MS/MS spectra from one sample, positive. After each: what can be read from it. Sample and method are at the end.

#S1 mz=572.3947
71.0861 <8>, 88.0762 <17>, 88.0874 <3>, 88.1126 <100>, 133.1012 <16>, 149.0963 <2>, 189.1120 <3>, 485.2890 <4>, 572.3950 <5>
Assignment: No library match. No formula scored well. By mass alone: 133.1012 C10H13+, 88.1126 C5H14N+, 88.0762 C4H10NO+, 71.0861 C5H11+. Collision energy 30.

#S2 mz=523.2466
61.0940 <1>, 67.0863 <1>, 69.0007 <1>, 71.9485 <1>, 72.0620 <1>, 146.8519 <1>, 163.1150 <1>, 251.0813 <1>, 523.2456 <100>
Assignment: Tentative composition C29H40KO6+. This ion alone may not settle the call. Collision energy 30.

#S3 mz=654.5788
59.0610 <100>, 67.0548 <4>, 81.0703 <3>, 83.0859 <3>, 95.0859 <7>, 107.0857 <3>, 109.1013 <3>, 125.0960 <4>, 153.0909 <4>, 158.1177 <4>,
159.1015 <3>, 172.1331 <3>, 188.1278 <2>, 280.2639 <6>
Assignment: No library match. Formula candidates: C38H76N3O5+ (70% of fragment height). By mass alone: 95.0859 C7H11+, 59.0610 C2H7N2+. Collision energy 30.

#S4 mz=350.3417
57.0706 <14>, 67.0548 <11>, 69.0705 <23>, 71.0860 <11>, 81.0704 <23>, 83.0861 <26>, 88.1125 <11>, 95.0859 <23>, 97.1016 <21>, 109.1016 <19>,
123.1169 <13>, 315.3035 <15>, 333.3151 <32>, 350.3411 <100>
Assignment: The ion is C23H44NO+. Collision energy 30.
Peak formulas, by exact mass: 57.0706 C4H9+; 67.0548 C5H7+; 69.0705 C5H9+; 71.0860 C5H11+; 81.0704 C6H9+; 83.0861 C6H11+; 88.1125 C5H14N+; 95.0859 C7H11+; 97.1016 C7H13+; 109.1016 C8H13+; 123.1169 C9H15+; 350.3411 C23H44NO+ (precursor)

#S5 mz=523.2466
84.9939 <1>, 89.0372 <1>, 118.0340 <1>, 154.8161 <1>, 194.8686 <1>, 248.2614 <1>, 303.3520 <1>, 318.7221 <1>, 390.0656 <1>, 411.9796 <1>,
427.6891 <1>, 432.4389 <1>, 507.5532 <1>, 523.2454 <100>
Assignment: The ion is C29H40KO6+. This ion alone may not settle the call. Collision energy 30.

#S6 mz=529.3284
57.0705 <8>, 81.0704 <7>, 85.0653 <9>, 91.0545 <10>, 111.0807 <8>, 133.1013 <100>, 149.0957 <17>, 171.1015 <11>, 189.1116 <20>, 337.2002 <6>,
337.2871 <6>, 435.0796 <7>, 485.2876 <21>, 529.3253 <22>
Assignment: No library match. No formula scored well. By mass alone: 133.1013 C10H13+, 111.0807 C7H11O+, 91.0545 C7H7+, 85.0653 C5H9O+, 81.0704 C6H9+, 57.0705 C4H9+. Collision energy 30.

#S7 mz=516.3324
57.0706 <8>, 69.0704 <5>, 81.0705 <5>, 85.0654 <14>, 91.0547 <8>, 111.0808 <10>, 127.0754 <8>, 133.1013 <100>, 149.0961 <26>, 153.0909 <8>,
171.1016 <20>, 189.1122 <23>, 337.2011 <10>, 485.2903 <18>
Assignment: Likely formula C30H42O6 ([M+NH4]+, ion C30H46NO6+). Collision energy 30.
Peak formulas, by exact mass: 57.0706 C4H9+; 69.0704 C5H9+; 81.0705 C6H9+; 85.0654 C5H9O+; 91.0547 C7H7+; 111.0808 C7H11O+; 127.0754 C7H11O2+; 133.1013 C10H13+; 149.0961 C10H13O+; 153.0909 C9H13O2+; 171.1016 C9H15O3+; 189.1122 C9H17O4+; 337.2011 C19H29O5+; 485.2903 C29H41O6+ (CH5N lost)

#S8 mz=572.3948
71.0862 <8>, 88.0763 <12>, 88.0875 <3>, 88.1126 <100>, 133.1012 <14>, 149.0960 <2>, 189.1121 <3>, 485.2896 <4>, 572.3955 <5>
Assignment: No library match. No formula scored well. By mass alone: 133.1012 C10H13+, 88.1126 C5H14N+, 88.0763 C4H10NO+, 71.0862 C5H11+. Collision energy 30.
